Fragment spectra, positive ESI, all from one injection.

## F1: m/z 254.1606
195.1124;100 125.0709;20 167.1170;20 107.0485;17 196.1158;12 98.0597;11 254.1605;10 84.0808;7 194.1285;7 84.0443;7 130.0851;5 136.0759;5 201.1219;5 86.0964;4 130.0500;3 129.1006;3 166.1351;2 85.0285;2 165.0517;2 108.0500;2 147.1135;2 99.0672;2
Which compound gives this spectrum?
[M+H]+ of C11H19N5O2; a weak lead is Verpacamide A, NC(N)=NCCCC1NC(=O)C2CCCN2C1=O or something close to it. It comes off at 32 s.
Assigned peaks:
  m/z 84.0443 C4H6NO+
  m/z 84.0808 C5H10N+
  m/z 98.0597 C5H8NO+
  m/z 107.0485 C7H7O+
  m/z 125.0709 C6H9N2O+
  m/z 130.0851 C6H12NO2+
  m/z 136.0759 C8H10NO+
  m/z 167.1170 C9H15N2O+
  m/z 194.1285 C10H16N3O+
  m/z 195.1124 C10H15N2O2+
  m/z 254.1605 precursor
Structure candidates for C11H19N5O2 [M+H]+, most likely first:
  Verpacamide A, NC(N)=NCCCC1NC(=O)C2CCCN2C1=O: 64%
  other: 36%

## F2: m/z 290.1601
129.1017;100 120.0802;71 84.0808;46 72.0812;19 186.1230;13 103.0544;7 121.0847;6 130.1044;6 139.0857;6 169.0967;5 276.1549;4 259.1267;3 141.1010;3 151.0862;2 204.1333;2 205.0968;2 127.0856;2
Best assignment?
Low-mass fragments fit 84.0808 C5H10N+, 72.0812 C4H10N+. Possible markers: 84.0808 (lysine or pipecolate immonium). It comes off at 167 s.

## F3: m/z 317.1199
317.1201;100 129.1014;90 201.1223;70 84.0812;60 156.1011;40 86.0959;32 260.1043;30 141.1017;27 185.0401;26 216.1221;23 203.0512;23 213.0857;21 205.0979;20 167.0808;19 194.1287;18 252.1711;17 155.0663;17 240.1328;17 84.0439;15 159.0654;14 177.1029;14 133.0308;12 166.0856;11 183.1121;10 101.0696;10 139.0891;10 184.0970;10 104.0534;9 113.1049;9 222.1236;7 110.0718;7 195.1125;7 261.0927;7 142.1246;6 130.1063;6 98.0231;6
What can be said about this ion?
Neutral losses: C6H10O5 to 155.0663. Low-mass fragments fit 101.0696 C4H9N2O+, 98.0231 C4H4NO2+, 86.0959 C5H12N+, 84.0812 C5H10N+, 84.0439 C4H6NO+. Possible markers: 86.0959 (leucine or isoleucine immonium), 84.0812 (lysine or pipecolate immonium), 84.0439 (glutamate or glutamine fragment). Formula candidates: C10H17N6O6+, score 0.16. It comes off at 177 s.

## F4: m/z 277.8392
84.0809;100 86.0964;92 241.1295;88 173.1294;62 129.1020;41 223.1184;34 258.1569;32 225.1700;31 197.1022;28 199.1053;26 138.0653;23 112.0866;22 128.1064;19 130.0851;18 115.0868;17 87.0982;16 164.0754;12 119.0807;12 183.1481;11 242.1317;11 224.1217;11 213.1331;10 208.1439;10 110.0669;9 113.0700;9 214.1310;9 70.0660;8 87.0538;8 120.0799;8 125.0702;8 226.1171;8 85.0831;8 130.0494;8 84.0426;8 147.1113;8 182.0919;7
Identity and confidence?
Unassigned. It comes off at 181 s.

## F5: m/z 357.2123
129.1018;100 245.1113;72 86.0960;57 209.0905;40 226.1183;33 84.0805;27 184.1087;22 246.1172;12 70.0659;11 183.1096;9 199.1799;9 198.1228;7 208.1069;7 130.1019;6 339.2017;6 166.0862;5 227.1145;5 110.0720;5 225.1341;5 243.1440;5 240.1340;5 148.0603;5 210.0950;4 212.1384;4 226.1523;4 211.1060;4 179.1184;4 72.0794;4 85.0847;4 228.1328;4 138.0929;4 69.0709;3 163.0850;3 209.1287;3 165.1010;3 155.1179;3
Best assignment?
Ion formula probably C16H29N4O5+. It comes off at 182 s.
Assigned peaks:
  m/z 70.0659 C4H8N+
  m/z 84.0805 C5H10N+
  m/z 86.0960 C5H12N+
  m/z 129.1018 C6H13N2O+
  m/z 148.0603 C5H10NO4+
  m/z 166.0862 C9H12NO2+
  m/z 198.1228 C9H16N3O2+
  m/z 199.1799 C11H23N2O+
  m/z 208.1069 C10H14N3O2+
  m/z 209.0905 C10H13N2O3+
  m/z 211.1060 C10H15N2O3+
  m/z 212.1384 C10H18N3O2+
  m/z 225.1341 C10H17N4O2+
  m/z 226.1183 C10H16N3O3+
  m/z 240.1340 C11H18N3O3+
  m/z 243.1440 C10H19N4O3+
  m/z 245.1113 C10H17N2O5+
  m/z 339.2017 C16H27N4O4+

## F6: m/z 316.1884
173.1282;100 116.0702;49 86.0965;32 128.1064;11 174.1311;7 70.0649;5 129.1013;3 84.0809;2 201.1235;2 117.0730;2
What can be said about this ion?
C14H26N3O5+; most likely C14H25N3O5 as [M+H]+. No structure assigned. It comes off at 183 s.
Assigned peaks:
  m/z 70.0649 C4H8N+
  m/z 86.0965 C5H12N+
  m/z 116.0702 C5H10NO2+
  m/z 128.1064 C7H14NO+
  m/z 173.1282 C8H17N2O2+
Structure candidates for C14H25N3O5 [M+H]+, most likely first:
  Ser-Ile-Pro, CCC(C)C(NC(=O)C(N)CO)C(=O)N1CCCC1C(=O)O: 22%
  Ser-Leu-Pro, CC(C)CC(NC(=O)C(N)CO)C(=O)N1CCCC1C(=O)O: 17%
  other: 61%

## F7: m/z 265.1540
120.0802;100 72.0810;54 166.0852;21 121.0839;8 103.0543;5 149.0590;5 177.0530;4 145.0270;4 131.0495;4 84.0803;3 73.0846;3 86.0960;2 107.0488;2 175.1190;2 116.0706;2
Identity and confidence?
C14H21N2O3+; most likely C14H20N2O3 as [M+H]+. No structure assigned. It comes off at 188 s.
Assigned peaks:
  m/z 72.0810 C4H10N+
  m/z 103.0543 C8H7+
  m/z 145.0270 C9H5O2+
  m/z 149.0590 C9H9O2+
  m/z 166.0852 C9H12NO2+
  m/z 177.0530 C10H9O3+
Structure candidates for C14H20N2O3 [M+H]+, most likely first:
  Valylphenylalanine, CC(C)C(N)C(=O)NC(Cc1ccccc1)C(=O)O: 10%
  other: 90%

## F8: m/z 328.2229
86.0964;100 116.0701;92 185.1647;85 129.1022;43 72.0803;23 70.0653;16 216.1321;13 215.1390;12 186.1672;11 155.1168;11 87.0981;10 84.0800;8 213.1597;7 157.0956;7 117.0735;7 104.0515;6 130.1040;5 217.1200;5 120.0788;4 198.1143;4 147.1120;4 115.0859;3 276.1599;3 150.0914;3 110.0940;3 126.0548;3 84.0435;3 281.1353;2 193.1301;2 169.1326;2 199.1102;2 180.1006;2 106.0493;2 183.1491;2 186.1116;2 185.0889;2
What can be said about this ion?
[M+H]+ of C16H29N3O4; a weak lead is Leu-Val-Pro, CC(C)CC(N)C(=O)NC(C(=O)N1CCCC1C(=O)O)C(C)C or something close to it. It comes off at 193 s.
Assigned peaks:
  m/z 70.0653 C4H8N+
  m/z 72.0803 C4H10N+
  m/z 84.0800 C5H10N+
  m/z 86.0964 C5H12N+
  m/z 116.0701 C5H10NO2+
  m/z 129.1022 C6H13N2O+
  m/z 155.1168 C8H15N2O+
  m/z 157.0956 C7H13N2O2+
  m/z 185.1647 C10H21N2O+
  m/z 213.1597 C11H21N2O2+
  m/z 215.1390 C10H19N2O3+
  m/z 216.1321 C9H18N3O3+
Structure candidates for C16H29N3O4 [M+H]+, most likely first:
  Ile-Val-Pro, CCC(C)C(N)C(=O)NC(C(=O)N1CCCC1C(=O)O)C(C)C: 10%
  Val-Ile-Pro, CCC(C)C(NC(=O)C(N)C(C)C)C(=O)N1CCCC1C(=O)O: 8%
  Leu-Val-Pro, CC(C)CC(N)C(=O)NC(C(=O)N1CCCC1C(=O)O)C(C)C: 6%
  Val-Leu-Pro, CC(C)CC(NC(=O)C(N)C(C)C)C(=O)N1CCCC1C(=O)O: 4%
  other: 72%

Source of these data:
Source given for the study: food metagenome
Mass spectrometer: maXis
Preparation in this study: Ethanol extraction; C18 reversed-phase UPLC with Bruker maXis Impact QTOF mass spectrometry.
Material: food
Extract: ethanol
Method: C18 RP-UPLC, Bruker maXis Impact QTOF
Study: ONR - Human Diet - QTOF
Tags: food
Accession: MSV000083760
